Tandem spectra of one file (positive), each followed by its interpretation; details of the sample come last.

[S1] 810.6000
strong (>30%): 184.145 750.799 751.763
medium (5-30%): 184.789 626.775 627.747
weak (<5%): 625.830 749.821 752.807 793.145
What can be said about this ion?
Tentative composition C46H85NO8P+. This scan alone may not settle the call. Some main peaks are unassigned, so the spectrum may be mixed. Retention time: 56.9 min.

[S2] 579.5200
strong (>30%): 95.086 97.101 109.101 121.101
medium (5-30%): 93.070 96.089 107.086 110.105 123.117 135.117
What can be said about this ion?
By mass alone: 135.117 C10H15+, 123.117 C9H15+, 121.101 C9H13+, 109.101 C8H13+, 107.086 C8H11+, 97.101 C7H13+, 95.086 C7H11+, 93.070 C7H9+. Retention time: 56.9 min.

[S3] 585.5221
strong (>30%): 93.070 [C7H9+] 95.086 [C7H11+] 109.101 [C8H13+] 121.101 [C9H13+] 468.478
medium (5-30%): 91.054 [C7H7+] 97.065 [C6H9O+] 107.086 [C8H11+] 135.117 [C10H15+] 454.461
What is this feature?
Tentative composition C39H69O3+. Retention time: 56.9 min.

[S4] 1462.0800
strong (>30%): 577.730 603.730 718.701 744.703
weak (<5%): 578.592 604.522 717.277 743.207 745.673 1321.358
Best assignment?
Tentative composition C78H156N2NaO16P2+. This ion alone may not settle the call. Some main peaks are unassigned, so the spectrum may be mixed. Retention time: 57.0 min.

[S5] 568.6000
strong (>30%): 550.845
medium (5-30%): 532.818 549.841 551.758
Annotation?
Reads as inorganic or metal-containing ion. Retention time: 57.2 min.

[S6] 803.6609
strong (>30%): 184.096 [C9H14NO3+] 745.761
medium (5-30%): 662.791 744.817 785.948
weak (<5%): 604.776 618.748 661.833 743.691 786.928
Which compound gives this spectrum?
Likely the lipid SM 40:1;O3 (C45H91N2O7P, [M+H]+). This scan alone may not settle the call. Retention time: 57.3 min.

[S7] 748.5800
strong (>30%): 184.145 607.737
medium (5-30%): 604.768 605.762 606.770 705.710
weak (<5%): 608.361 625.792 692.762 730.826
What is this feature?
Tentative composition C41H83NO8P+. This scan alone may not settle the call. Some main peaks are unassigned, so the spectrum may be mixed. Retention time: 57.4 min.

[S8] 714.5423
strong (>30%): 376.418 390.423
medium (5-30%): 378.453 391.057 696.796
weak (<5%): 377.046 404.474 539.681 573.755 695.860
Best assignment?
The ion is C40H77NO7P+. Likely class: Glycerophospholipids. This scan alone may not settle the call. Retention time: 57.4 min.

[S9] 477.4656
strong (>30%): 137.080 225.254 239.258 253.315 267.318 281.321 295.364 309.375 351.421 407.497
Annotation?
The ion is C32H61O2+. This scan alone may not settle the call. Some main peaks are unassigned, so the spectrum may be mixed. Retention time: 57.4 min.

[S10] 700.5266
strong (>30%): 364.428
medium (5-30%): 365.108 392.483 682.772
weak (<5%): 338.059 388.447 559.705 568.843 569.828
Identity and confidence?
Tentative composition C39H75NO7P+. This scan alone may not settle the call. Some main peaks are unassigned, so the spectrum may be mixed. Retention time: 57.4 min.

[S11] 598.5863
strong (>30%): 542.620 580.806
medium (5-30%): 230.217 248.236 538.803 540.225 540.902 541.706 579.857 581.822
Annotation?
Reads as inorganic or metal-containing ion. Retention time: 57.7 min.

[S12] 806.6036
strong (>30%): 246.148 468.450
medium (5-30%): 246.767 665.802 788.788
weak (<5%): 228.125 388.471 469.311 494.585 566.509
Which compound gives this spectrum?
Tentative composition C47H85NO7P+. Retention time: 57.7 min.

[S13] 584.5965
strong (>30%): 296.331 [C20H42N+] 440.447 [C28H58NO2+] 454.462 [C29H60NO2+] 584.598 [precursor]
medium (5-30%): 468.478 [C30H62NO2+] 482.493 [C31H64NO2+] 510.525 [C33H68NO2+ loss of C4H10O] 524.540 [C34H70NO2+ loss of C3H8O] 538.556 [C35H72NO2+ loss of C2H6O] 566.587 [C37H76NO2+ loss of H2O]
Which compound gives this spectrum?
Tentative composition C37H78NO3+. Retention time: 57.7 min.

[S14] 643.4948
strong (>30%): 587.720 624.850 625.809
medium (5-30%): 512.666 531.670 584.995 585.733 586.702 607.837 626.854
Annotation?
Tentative composition C40H67O6+. This scan alone may not settle the call. Retention time: 57.9 min.

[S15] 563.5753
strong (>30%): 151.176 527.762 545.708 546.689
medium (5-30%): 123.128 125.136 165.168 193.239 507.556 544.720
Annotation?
The ion is C38H75O2+. This scan alone may not settle the call. Retention time: 57.9 min.

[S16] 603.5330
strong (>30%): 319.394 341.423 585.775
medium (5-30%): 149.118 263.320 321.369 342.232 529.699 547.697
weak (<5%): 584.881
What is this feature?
The ion is C39H71O4+. This scan alone may not settle the call. Retention time: 57.9 min.

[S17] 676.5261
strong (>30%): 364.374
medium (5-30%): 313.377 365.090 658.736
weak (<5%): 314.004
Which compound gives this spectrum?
Tentative composition C37H75NO7P+. This scan alone may not settle the call. Some main peaks are unassigned, so the spectrum may be mixed. Retention time: 58.0 min.

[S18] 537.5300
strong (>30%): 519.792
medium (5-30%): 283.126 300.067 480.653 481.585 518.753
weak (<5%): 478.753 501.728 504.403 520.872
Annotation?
Reads as inorganic or metal-containing ion. Retention time: 58.0 min.

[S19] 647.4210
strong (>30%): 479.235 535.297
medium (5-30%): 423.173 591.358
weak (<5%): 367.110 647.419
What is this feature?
Candidate ion formulas, none certain: C30H63O14+ (100% of fragment height). If right, neutral C30H62O14, [M+H]+. Assuming C30H63O14+: fragment formulas: 591.358 C26H55O14+, 535.297 C22H47O14+, 479.235 C18H39O14+, 423.173 C14H31O14+. Retention time: 58.0 min.

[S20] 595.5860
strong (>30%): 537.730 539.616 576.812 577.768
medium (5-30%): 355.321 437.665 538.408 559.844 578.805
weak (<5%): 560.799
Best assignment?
Reads as inorganic or metal-containing ion. Retention time: 58.1 min.

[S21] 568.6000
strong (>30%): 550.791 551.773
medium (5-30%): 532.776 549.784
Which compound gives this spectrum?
Reads as inorganic or metal-containing ion. Retention time: 58.2 min.

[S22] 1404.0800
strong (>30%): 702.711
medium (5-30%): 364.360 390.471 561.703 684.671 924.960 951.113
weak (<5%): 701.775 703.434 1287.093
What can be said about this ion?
The ion is C78H153N2O14P2+. This ion alone may not settle the call. Some main peaks are unassigned, so the spectrum may be mixed. Retention time: 58.3 min.

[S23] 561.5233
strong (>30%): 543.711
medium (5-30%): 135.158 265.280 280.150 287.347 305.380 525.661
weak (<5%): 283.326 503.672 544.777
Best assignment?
Tentative composition C37H69O3+. This scan alone may not settle the call. Some main peaks are unassigned, so the spectrum may be mixed. Retention time: 58.3 min.

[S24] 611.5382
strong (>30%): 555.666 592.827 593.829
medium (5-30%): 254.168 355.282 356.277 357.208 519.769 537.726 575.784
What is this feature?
Reads as inorganic or metal-containing ion. Retention time: 58.3 min.

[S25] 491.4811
strong (>30%): 95.086 [C7H11+] 109.101 [C8H13+] 113.060 [C6H9O2+] 123.117 [C9H15+] 137.132 [C10H17+] 151.148 [C11H19+]
medium (5-30%): 97.101 [C7H13+] 123.081 [C8H11O+] 137.096 [C9H13O+] 165.164 [C12H21+]
What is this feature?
Tentative composition C33H63O2+. Retention time: 58.4 min.

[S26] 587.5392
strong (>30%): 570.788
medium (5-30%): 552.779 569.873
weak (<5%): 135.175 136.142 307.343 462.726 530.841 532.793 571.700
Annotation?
Reads as inorganic or metal-containing ion. Retention time: 58.6 min.

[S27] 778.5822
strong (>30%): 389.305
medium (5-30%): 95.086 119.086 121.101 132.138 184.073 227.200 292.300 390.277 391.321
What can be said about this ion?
By mass alone: 132.138 C7H18NO+, 121.101 C9H13+, 119.086 C9H11+, 95.086 C7H11+. Retention time: 58.7 min.

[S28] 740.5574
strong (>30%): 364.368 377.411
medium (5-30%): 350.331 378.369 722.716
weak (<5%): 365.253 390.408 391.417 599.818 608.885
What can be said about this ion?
The ion is C42H79NO7P+. Likely class: Glycerophospholipids. This scan alone may not settle the call. Retention time: 58.7 min.

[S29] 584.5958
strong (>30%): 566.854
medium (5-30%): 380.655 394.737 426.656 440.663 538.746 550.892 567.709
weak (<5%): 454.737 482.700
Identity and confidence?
Reads as inorganic or metal-containing ion. Retention time: 58.7 min.

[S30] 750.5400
strong (>30%): 164.008 [C2H8NNaO4P+] 184.073 707.499 [C39H73NaO7P+ loss of C2H5N] 750.540 [precursor]
medium (5-30%): 120.966 185.077 186.078 441.238 587.540 609.522 [C39H70NaO3+]
Which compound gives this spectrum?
Tentative composition C41H78NNaO7P+. This scan alone may not settle the call. Retention time: 58.7 min.

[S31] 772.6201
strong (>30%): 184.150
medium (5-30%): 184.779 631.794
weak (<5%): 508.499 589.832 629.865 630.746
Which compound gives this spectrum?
Tentative composition C44H87NO7P+. Some main peaks are unassigned, so the spectrum may be mixed. Retention time: 58.8 min.

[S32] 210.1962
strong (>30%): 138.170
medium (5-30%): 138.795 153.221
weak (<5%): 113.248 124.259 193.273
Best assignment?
The ion is C12H24N3+. This scan alone may not settle the call. Some main peaks are unassigned, so the spectrum may be mixed. Retention time: 58.9 min.

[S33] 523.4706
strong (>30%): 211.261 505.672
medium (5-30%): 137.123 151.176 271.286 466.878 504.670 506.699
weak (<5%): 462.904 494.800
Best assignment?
The ion is C33H63O4+. This scan alone may not settle the call. Retention time: 58.9 min.

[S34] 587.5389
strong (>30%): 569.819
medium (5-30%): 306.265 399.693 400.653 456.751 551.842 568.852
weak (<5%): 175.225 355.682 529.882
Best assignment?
Reads as inorganic or metal-containing ion. Retention time: 59.0 min.

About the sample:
Organism: Homo sapiens
MS platform: LTQ Orbitrap Velos
Treatment: icMERS-CoV infection
Time: 12 h
Method: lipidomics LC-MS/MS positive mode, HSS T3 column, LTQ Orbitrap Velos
Material: primary human airway epithelial cells
Data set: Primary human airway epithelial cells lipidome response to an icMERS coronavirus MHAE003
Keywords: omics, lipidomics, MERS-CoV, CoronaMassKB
